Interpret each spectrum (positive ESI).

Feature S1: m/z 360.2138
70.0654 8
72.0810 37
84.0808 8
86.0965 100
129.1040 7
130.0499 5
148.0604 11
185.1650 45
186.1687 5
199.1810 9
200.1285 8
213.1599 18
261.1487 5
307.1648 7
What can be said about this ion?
[M+H]+ of C16H29N3O6; a weak lead is Leu-Val-Glu, CC(C)CC(N)C(=O)NC(C(=O)NC(CCC(=O)O)C(=O)O)C(C)C or something close to it. Eluted at 53 s.
Assigned peaks: 70.0654 C4H8N+ | 72.0810 C4H10N+ | 84.0808 C5H10N+ | 86.0965 C5H12N+ | 130.0499 C5H8NO3+ | 148.0604 C5H10NO4+ | 185.1650 C10H21N2O+ loss of C6H9NO5 | 199.1810 C11H23N2O+ loss of C5H7NO5 | 200.1285 C10H18NO3+ loss of C6H12N2O3 | 213.1599 C11H21N2O2+ loss of C5H9NO4 | 307.1648 C16H23N2O4+ loss of 2 H2O + NH3
Possible structures for C16H29N3O6 [M+H]+ (probability): Leu-Val-Glu, CC(C)CC(N)C(=O)NC(C(=O)NC(CCC(=O)O)C(=O)O)C(C)C: 0.08 | Val-Leu-Glu, CC(C)CC(NC(=O)C(N)C(C)C)C(=O)NC(CCC(=O)O)C(=O)O: 0.06 | something else: 0.86

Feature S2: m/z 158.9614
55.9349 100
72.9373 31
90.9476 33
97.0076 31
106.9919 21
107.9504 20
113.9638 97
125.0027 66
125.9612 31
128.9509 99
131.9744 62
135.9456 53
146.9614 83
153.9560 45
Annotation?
Reads as inorganic or metal-containing ion. Eluted at 52 s.

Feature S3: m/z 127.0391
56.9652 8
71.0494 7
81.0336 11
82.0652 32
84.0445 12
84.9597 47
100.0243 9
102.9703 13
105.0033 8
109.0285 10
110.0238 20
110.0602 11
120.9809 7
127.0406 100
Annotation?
Precursor loses H2O to 109.0285, CH2O2 to 81.0336. No confident formula. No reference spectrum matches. Eluted at 51 s.

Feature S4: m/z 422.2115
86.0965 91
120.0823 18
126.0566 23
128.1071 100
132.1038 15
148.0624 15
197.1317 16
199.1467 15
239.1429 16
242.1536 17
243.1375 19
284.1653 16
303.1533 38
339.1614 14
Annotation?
Tentative composition C17H32N3O9+. This ion alone may not settle the call. Eluted at 54 s.
Assigned peaks: 86.0965 C5H12N+ | 128.1071 C7H14NO+ | 148.0624 C8H8N2O+• | 197.1317 C15H17+ | 199.1467 C15H19+ | 239.1429 C15H17N3+• | 242.1536 C16H20NO+ loss of CH12N2O8 | 243.1375 C16H19O2+ loss of CH13N3O7 | 303.1533 C13H23N2O6+ loss of C4H9NO3

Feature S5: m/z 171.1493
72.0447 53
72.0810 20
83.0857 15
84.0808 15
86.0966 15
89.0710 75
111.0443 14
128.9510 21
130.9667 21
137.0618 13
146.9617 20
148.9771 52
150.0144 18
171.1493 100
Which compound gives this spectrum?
C9H19N2O+; most likely C9H18N2O as [M+H]+. No structure assigned. Eluted at 53 s.
Assigned peaks: 72.0447 C3H6NO+ loss of C6H13N | 72.0810 C4H10N+ loss of C5H9NO | 83.0857 C6H11+ loss of C3H8N2O | 84.0808 C5H10N+ loss of C4H9NO | 86.0966 C5H12N+ loss of C4H7NO | 89.0710 C3H9N2O+ loss of C6H10 | 171.1493 precursor
Possible structures for C9H18N2O [M+H]+ (probability): 3-Cyclohexyl-1,1-dimethylurea, CN(C)C(=O)NC1CCCCC1: 0.07 | 3-butyl-2,3,6,7-tetrahydro-1,4-oxazepin-5-amine, CCCCC1COCCC(N)=N1: 0.03 | something else: 0.90

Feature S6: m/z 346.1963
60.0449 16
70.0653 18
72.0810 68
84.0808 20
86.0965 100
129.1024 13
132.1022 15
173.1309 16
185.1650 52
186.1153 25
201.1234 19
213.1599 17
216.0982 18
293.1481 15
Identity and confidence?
C15H28N3O6+; most likely C15H27N3O6 as [M+H]+. No structure assigned. Eluted at 49 s.
Assigned peaks: 60.0449 C2H6NO+ | 70.0653 C4H8N+ | 72.0810 C4H10N+ | 84.0808 C5H10N+ | 86.0965 C5H12N+ | 129.1024 C6H13N2O+ | 132.1022 C6H14NO2+ | 185.1650 C10H21N2O+ loss of C5H7NO5 | 186.1153 C12H14N2+• | 201.1234 C9H17N2O3+ loss of C6H11NO3 | 213.1599 C11H21N2O2+ loss of C4H7NO4 | 216.0982 C8H14N3O4+ loss of C7H14O2 | 293.1481 C15H21N2O4+ loss of 2 H2O + NH3
Possible structures for C15H27N3O6 [M+H]+ (probability): Val-Leu-Asp, CC(C)CC(NC(=O)C(N)C(C)C)C(=O)NC(CC(=O)O)C(=O)O: 0.11 | Val-Ile-Asp, CCC(C)C(NC(=O)C(N)C(C)C)C(=O)NC(CC(=O)O)C(=O)O: 0.05 | Leu-Val-Asp, CC(C)CC(N)C(=O)NC(C(=O)NC(CC(=O)O)C(=O)O)C(C)C: 0.03 | something else: 0.81

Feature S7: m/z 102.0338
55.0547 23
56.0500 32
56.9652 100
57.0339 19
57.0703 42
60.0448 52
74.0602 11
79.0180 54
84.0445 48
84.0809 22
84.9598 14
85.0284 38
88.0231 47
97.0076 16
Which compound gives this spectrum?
No confident formula. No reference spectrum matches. Eluted at 50 s.

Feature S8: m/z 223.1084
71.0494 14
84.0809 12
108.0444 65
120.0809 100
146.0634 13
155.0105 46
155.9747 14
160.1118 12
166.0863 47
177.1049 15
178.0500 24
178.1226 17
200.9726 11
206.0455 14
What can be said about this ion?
Likely Glycyl-phenylalanine, NCC(=O)NC(Cc1ccccc1)C(=O)O or a close isomer (C11H14N2O3, [M+H]+). Eluted at 51 s.
Assigned peaks: 71.0494 C4H7O+ loss of C7H8N2O2 | 84.0809 C5H10N+ loss of C6H5NO3 | 108.0444 C6H6NO+ loss of C5H9NO2 | 120.0809 C8H10N+ loss of C3H5NO3 | 166.0863 C9H12NO2+ loss of C2H3NO | 178.0500 C9H8NO3+ loss of C2H7N
Possible structures for C11H14N2O3 [M+H]+ (probability): Glycyl-phenylalanine, NCC(=O)NC(Cc1ccccc1)C(=O)O: 0.84 | something else: 0.16

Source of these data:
Sample origin: Mus musculus
Instrument: Q-Exactive
Preparation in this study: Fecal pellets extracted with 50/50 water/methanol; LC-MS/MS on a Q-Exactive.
Genotype: LDLR knockout
Cage: 12
Material: feces
Treatment: room air control
Medium: high-fat diet
Setting: On counter
Dose: 4 weeks
Time: collection 1
Extract: 50/50 water/methanol
Latitude and longitude as deposited: 32.84 N, 117.26 W
Project: Mouse Fecal Metabolites
